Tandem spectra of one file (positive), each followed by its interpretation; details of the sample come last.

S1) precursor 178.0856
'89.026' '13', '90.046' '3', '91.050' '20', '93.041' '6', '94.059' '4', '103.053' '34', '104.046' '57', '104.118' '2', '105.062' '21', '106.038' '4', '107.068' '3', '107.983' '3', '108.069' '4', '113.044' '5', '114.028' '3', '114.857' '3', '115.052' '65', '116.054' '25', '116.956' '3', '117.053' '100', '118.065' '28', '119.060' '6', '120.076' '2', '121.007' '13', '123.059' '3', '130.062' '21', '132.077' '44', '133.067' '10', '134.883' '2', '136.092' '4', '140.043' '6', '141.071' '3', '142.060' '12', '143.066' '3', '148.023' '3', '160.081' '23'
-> Best ion formula, uncertain: C10H12NO2+. Another ion of the same compound would help confirm this. Some main peaks are unassigned, so the spectrum may be mixed. Observed at 458 s.

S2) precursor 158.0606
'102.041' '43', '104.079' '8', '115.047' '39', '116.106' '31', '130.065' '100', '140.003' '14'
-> Best ion formula, uncertain: C10H8NO+. Another ion of the same compound would help confirm this. Some main peaks are unassigned, so the spectrum may be mixed. Observed at 460 s.

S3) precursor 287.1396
'91.046' '2', '94.066' '2' = C6H8N+ loss of C10H11NO3, '96.081' '2', '99.048' '3', '106.062' '20', '107.054' '3', '110.064' '3', '114.089' '1', '117.069' '2', '118.090' '2', '121.053' '4', '122.067' '2', '123.062' '3', '124.075' '16' = C7H10NO+ loss of C9H9NO2, '126.075' '2', '130.064' '4' = C9H8N+ loss of C7H11NO3, '134.061' '57' = C8H8NO+ loss of C8H11NO2, '135.067' '5', '136.058' '2', '140.068' '3', '141.066' '2', '143.070' '2', '152.070' '16' = C8H10NO2+ loss of C8H9NO, '153.070' '3' = C12H9+ loss of C4H10N2O3, '156.082' '1', '163.117' '2', '167.062' '2', '184.080' '2', '253.101' '10', '254.104' '3', '267.130' '7', '268.115' '5', '269.122' '4', '270.111' '2' = C16H16NO3+ loss of NH3, '285.123' '2', '287.136' '100' = C16H19N2O3+ (precursor)
-> Ion C16H19N2O3+, likely [M+H]+ of C16H18N2O3; structure open. Observed at 463 s.

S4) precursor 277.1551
'91.049' '19' = C2H7N2O2+ loss of C13H14O, '92.050' '3', '93.053' '2', '94.056' '3', '97.022' '2', '103.053' '5' = C8H7+ loss of C7H14N2O3, '104.058' '3', '107.047' '100' = C7H7O+ loss of C8H14N2O2, '108.045' '10' = C6H6NO+ loss of C9H15NO2, '109.056' '7', '110.042' '3', '113.042' '5', '114.046' '10', '115.049' '6' = C4H7N2O2+ loss of C11H14O, '116.055' '3', '118.060' '8', '119.049' '7' = C8H7O+ loss of C7H14N2O2, '120.074' '6', '125.067' '3', '131.061' '4' = C8H7N2+ loss of C7H14O3, '133.080' '4', '134.055' '3', '135.066' '2', '136.072' '18', '137.076' '5', '147.084' '2', '183.053' '3', '190.073' '2', '232.138' '2', '249.148' '2', '257.147' '3', '258.122' '5', '260.125' '3', '261.059' '8', '261.202' '3', '275.132' '8'
-> Ion C15H21N2O3+, likely [M+H]+ of C15H20N2O3; structure open. A better scan would help confirm this. Observed at 466 s.

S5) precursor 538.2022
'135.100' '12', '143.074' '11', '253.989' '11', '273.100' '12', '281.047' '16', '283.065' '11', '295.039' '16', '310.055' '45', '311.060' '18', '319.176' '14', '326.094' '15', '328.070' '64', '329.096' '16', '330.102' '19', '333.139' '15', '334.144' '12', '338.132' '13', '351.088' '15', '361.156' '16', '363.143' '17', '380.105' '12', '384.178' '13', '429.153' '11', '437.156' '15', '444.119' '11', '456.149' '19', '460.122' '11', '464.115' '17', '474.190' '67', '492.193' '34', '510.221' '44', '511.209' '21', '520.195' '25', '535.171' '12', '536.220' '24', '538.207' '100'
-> Precursor loses CH2O2 to 492.193. Fragments with one fitting formula: 135.100 C6H15O3+. Candidate ion formulas, none certain: C24H32N3O11+ (84% of fragment height). Observed at 471 s.

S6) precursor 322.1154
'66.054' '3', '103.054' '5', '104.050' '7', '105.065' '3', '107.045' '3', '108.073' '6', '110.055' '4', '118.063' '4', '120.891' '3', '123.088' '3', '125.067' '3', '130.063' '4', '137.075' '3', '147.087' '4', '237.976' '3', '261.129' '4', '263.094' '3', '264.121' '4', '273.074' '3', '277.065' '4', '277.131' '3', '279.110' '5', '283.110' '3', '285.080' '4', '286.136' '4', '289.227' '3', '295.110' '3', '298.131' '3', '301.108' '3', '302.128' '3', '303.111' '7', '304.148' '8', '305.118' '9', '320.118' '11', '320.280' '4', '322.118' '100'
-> The ion is C16H17N3NaO3+. Another ion of the same compound would help confirm this. Observed at 476 s.

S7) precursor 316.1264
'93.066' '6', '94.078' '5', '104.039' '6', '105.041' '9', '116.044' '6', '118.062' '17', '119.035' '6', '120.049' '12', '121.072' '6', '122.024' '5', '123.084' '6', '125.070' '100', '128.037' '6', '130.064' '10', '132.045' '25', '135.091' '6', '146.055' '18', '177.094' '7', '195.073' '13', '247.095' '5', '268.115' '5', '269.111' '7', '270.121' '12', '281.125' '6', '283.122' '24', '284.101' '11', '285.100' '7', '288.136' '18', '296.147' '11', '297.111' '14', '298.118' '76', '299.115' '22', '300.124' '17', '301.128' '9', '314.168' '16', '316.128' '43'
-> Precursor loses CH4O to 284.101, CH2O2 to 270.121. Candidate ion formulas, none certain: C16H18N3O4+ (61% of fragment height). Observed at 480 s.

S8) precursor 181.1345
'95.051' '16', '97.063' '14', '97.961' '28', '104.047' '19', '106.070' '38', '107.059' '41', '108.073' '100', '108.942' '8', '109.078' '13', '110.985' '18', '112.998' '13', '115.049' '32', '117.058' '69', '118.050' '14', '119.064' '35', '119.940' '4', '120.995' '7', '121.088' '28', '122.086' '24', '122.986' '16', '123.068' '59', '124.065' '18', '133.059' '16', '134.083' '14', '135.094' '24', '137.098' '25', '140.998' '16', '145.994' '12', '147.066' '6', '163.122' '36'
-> Best ion formula, uncertain: C10H17N2O+. Some main peaks are unassigned, so the spectrum may be mixed. Observed at 484 s.

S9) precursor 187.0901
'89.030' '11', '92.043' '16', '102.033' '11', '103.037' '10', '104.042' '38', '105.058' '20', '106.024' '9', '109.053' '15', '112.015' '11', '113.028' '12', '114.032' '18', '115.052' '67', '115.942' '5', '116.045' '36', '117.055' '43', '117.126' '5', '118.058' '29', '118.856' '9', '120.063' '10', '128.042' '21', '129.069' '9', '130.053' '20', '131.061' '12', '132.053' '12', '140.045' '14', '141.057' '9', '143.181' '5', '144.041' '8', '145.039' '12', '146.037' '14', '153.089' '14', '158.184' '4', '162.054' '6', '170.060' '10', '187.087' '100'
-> No annotation. Observed at 487 s.

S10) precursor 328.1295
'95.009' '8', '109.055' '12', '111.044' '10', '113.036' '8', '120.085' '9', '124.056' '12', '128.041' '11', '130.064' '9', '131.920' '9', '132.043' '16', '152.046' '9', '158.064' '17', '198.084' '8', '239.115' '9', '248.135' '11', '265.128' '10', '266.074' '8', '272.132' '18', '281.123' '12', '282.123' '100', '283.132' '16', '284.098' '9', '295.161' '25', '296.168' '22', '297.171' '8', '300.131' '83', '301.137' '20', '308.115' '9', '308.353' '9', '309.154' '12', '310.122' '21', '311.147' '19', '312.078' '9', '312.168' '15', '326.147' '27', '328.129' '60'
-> Best ion formula, uncertain: C17H18N3O4+. Observed at 491 s.

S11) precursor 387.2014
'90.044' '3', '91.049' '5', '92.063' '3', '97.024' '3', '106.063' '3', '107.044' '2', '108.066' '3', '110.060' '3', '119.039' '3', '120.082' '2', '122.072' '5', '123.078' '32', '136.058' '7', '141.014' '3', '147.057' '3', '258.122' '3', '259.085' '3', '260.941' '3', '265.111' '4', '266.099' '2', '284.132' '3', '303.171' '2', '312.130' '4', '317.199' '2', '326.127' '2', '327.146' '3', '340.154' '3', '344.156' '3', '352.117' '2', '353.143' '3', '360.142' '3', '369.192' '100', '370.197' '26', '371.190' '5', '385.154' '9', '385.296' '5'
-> Candidate ion formulas, none certain: C20H27N4O4+ (77% of fragment height). Observed at 494 s.

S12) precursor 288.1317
'91.055' '6' = C7H7+ loss of C8H11N3O3, '94.079' '6', '95.062' '6', '98.055' '6', '101.036' '6' = C3H5N2O2+ loss of C12H13NO, '102.050' '7', '104.052' '8', '105.034' '7' = C7H5O+ loss of C8H13N3O2, '115.058' '9', '116.063' '16', '118.048' '7' = C4H8NO3+ loss of C11H10N2, '120.049' '7', '121.058' '6', '122.100' '6', '124.068' '7', '125.070' '100' = C6H9N2O+ loss of C9H9NO2, '126.079' '8', '130.104' '6', '131.064' '9', '132.040' '22' = C3H6N3O3+ loss of C12H12, '140.047' '8', '143.073' '13', '146.061' '9' = C9H8NO+ loss of C6H10N2O2, '153.065' '14' = C7H9N2O2+ loss of C8H9NO, '163.066' '6', '255.134' '8', '258.135' '8', '261.121' '7' = C14H17N2O3+ loss of HCN, '267.102' '9', '269.115' '12', '269.225' '5', '271.102' '11', '272.064' '9', '274.113' '9', '286.140' '39', '288.131' '19' = C15H18N3O3+ (precursor)
-> Best ion formula, uncertain: C15H18N3O3+. A better scan would help confirm this. Observed at 494 s.

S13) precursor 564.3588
'108.093' '3', '133.092' '4', '177.107' '5', '253.981' '3', '272.081' '3', '283.149' '4', '288.134' '4', '291.125' '3', '309.192' '5', '327.196' '8', '340.177' '3', '351.105' '4', '353.217' '13', '356.068' '21', '371.234' '5', '374.100' '3', '397.083' '3', '398.284' '3', '407.168' '3', '421.179' '3', '422.127' '3', '433.159' '3', '441.261' '3', '459.277' '8' = C20H43O11+ loss of C4H11NO2, '460.286' '3', '487.210' '3', '494.482' '3', '503.297' '13', '504.298' '6', '538.203' '5', '544.220' '4', '546.227' '3', '547.328' '100' = C24H51O13+ loss of NH3, '548.326' '23' = C23H50NO13+ loss of CH4, '549.339' '6', '562.228' '6'
-> Best ion formula, uncertain: C24H54NO13+. A better scan would help confirm this. Observed at 496 s.

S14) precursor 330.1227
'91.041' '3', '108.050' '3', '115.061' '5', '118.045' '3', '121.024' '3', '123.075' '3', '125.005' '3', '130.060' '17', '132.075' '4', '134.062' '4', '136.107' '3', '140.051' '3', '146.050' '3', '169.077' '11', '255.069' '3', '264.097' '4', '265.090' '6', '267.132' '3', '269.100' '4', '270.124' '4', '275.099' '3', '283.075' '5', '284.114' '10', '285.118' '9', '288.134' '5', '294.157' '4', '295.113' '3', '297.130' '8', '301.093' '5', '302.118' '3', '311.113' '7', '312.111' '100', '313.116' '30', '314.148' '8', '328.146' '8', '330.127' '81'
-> Precursor loses H2O to 312.111. Observed at 512 s.

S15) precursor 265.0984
'113.035' '1' = C4H5N2O2+ loss of C12H8, '115.054' '3' = C9H7+ loss of C7H6N2O2, '120.079' '1', '140.048' '13' = C10H6N+ loss of C6H7NO2, '141.052' '1', '152.064' '1', '167.063' '5', '168.063' '2', '169.067' '1', '179.071' '1', '185.065' '1', '205.078' '3', '206.084' '2', '207.090' '1', '219.093' '1' = C15H11N2+ loss of CH2O2, '247.091' '1', '265.097' '100' = C16H13N2O2+ (precursor)
-> Ion C16H13N2O2+, likely [M+H]+ of C16H12N2O2; structure open. Observed at 514 s.
Structure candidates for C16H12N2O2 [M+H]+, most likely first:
- Perlolyrine, OCc1ccc(-c2nccc3c2[nH]c2ccccc23)o1 23%
- OCc1ccc(-c2nccc3[nH]c4ccccc4c23)o1 7%
- something else 70%

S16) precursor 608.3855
'89.052' '2', '133.084' '8' = C6H13O3+ (*CCOCCOCCO), '134.083' '2', '291.109' '2', '309.191' '8' = C14H29O7+ (*CCOCCOCCOCCOCCOCCOCCO), '327.200' '3', '340.095' '2', '353.217' '8', '371.217' '5', '397.235' '6', '415.252' '3', '441.257' '3', '485.284' '2', '503.320' '3', '591.355' '100' = C26H55O14+ loss of NH3, '592.360' '27', '593.357' '8', '608.382' '52' = C26H58NO14+ (precursor)
-> Likely HO-PEG13-OH, OCCOCCOCCOCCOCCOCCOCCOCCOCCOCCOCCOCCOCCO (C26H54O14, [M+NH4]+). Observed at 514 s.
Structure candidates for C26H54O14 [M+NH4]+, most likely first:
- HO-PEG13-OH, OCCOCCOCCOCCOCCOCCOCCOCCOCCOCCOCCOCCOCCO 73%
- something else 27%

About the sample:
Species: Bacteria (unidentified marine isolate)
Mass spectrometer: micrOTOF-Q II
Preparation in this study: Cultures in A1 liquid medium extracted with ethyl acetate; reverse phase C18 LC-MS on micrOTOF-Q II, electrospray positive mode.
Run details: extract: ethyl acetate; material: bacterial culture extract; method: C18 reverse phase, ESI positive, micrOTOF-Q II; medium: A1 liquid medium; insecticidal activity class: C
Data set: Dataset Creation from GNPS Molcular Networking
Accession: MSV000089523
